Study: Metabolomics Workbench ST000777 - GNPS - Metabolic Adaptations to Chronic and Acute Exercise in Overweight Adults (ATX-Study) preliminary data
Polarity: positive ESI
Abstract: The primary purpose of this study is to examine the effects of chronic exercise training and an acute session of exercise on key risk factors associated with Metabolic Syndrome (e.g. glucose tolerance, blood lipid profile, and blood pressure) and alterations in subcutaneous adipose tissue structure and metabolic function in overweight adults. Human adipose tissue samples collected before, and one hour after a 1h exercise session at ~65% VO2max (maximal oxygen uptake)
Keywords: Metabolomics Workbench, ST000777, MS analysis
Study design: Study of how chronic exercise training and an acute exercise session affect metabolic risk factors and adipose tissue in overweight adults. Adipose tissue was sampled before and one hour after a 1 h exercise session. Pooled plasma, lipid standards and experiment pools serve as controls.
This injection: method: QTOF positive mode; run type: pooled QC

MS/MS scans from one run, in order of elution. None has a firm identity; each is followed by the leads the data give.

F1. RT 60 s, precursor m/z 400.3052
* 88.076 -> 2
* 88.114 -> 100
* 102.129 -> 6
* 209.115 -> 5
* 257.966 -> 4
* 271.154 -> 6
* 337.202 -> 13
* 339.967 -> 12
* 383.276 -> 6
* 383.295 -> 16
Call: Ion formula probably C22H42NO5+. A better scan would help confirm this.

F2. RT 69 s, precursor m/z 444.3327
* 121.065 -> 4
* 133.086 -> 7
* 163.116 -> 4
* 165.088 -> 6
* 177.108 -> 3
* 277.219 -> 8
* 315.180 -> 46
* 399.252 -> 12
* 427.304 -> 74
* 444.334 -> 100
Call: Fragment formulas: 427.304 C24H43O6+, 315.180 C16H27O6+, 121.065 C8H9O+. [M+NH4]+ of C24H42O6; a weak lead is CC(C)(C)CC(C)(C)c1ccc(OCCOCCOCCOCCOCCO)cc1 or something close to it.
Possible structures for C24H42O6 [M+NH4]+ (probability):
- 0.45 CC(C)(C)CC(C)(C)c1ccc(OCCOCCOCCOCCOCCO)cc1
- 0.55 something else

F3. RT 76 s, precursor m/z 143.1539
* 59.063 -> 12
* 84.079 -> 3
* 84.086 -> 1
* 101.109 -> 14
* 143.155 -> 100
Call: Ion formula probably C8H19N2+. A better scan would help confirm this.

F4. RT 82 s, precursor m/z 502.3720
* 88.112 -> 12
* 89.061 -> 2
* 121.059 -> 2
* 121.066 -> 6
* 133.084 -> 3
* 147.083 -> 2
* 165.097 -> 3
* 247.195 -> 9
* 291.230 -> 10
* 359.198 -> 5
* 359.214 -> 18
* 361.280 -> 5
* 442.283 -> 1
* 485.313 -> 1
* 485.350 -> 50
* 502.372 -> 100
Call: Neutral losses: NH3 to 485.350. By mass alone: 121.066 C8H9O+, 88.112 C5H14N+.

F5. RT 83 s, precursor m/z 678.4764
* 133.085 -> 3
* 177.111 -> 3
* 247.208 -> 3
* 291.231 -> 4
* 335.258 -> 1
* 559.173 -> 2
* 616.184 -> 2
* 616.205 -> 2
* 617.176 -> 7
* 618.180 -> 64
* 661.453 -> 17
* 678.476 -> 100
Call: Neutral losses: NH3 to 661.453. Assigned ions: 661.453 C35H65O11+, 291.231 C19H31O2+. Ion formula probably C35H68NO11+.

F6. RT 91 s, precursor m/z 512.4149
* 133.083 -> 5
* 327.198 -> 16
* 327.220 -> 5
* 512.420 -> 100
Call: Ion formula C26H58NO8+; adduct and structure open. A better scan would help confirm this.

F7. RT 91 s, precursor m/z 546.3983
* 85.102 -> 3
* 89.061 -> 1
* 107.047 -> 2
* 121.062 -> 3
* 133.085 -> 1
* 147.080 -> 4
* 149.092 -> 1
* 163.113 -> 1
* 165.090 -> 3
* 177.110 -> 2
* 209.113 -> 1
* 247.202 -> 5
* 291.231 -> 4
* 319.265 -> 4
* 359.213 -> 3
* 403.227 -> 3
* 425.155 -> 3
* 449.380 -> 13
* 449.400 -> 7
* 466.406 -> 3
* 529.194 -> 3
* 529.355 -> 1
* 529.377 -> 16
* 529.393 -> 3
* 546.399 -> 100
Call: Ion formula C29H56NO8+; adduct and structure open. A better scan would help confirm this.

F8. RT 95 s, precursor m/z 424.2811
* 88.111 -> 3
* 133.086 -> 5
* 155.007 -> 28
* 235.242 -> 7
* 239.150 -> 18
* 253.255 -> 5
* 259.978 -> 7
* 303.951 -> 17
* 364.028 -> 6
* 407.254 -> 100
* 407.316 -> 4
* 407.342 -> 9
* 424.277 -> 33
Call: Neutral losses: NH3 to 407.254. Ranked ion formulas (unconfirmed): C20H43NO6P+ (score 0.61, explains 50%).

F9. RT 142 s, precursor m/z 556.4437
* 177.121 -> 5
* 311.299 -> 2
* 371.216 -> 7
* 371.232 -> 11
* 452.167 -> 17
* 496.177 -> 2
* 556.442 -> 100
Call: Ion formula probably C28H62NO9+. A better scan would help confirm this.

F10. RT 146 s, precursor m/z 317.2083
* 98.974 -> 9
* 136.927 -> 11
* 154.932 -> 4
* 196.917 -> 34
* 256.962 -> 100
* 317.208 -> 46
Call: Ion formula probably C18H30NaO3+. Another ion of the same compound would help confirm this. Some main peaks are unassigned, so the spectrum may be mixed.

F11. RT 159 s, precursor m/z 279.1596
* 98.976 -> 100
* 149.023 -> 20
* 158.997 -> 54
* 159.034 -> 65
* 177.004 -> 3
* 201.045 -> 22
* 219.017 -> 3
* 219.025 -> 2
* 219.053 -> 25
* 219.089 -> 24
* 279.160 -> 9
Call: Reads as calcium adduct ion (CaC10H27N2O4+).

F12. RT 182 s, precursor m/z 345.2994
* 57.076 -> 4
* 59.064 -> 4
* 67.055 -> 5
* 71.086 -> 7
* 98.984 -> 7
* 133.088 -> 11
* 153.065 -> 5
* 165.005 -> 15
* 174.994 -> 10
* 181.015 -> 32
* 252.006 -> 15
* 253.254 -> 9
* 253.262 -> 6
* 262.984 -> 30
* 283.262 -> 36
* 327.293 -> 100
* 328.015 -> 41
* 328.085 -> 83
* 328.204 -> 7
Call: Ion formula probably C20H41O4+. A better scan would help confirm this.

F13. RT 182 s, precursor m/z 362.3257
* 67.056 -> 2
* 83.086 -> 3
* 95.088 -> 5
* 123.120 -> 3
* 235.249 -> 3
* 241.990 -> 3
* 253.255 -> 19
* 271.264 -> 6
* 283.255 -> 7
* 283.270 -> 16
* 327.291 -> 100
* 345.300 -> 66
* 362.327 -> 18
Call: Neutral losses: NH3 to 345.300, H2O + NH3 to 327.291. Ion formula probably C20H44NO4+. Another ion of the same compound would help confirm this.

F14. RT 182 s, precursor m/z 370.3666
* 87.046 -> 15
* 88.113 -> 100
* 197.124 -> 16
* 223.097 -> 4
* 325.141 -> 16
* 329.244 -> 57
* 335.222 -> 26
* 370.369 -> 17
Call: Ion formula probably C23H48NO2+.

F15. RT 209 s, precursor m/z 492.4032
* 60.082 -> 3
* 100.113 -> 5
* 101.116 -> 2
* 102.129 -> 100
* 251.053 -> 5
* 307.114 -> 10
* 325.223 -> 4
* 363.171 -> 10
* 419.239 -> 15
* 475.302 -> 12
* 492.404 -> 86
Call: Ion formula probably C28H55NNaO4+. Another ion of the same compound would help confirm this.

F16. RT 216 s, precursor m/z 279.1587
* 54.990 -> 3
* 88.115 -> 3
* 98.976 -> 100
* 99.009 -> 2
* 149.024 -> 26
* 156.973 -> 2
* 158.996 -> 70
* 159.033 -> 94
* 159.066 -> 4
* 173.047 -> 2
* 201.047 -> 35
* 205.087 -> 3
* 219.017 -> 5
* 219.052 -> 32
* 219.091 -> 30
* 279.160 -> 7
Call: Reads as calcium adduct ion (CaC10H27N2O4+).

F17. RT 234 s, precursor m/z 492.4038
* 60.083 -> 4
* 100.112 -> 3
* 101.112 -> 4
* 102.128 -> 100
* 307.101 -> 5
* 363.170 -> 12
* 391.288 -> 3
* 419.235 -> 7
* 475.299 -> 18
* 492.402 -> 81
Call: By mass alone: 102.128 C6H16N+. Ranked ion formulas (unconfirmed): C30H54NO4+ (score 0.15, explains 38%).

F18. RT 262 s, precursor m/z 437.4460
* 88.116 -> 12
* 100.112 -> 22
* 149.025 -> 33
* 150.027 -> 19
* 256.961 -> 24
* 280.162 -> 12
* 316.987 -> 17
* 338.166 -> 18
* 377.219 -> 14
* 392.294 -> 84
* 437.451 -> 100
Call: Ion formula probably C28H57N2O+. A better scan would help confirm this.

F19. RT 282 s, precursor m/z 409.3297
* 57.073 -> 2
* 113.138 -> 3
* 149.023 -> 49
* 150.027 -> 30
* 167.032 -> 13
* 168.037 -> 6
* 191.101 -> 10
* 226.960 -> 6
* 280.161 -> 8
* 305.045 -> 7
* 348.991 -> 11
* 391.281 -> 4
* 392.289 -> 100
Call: Ion formula probably C25H45O4+. Another ion of the same compound would help confirm this.
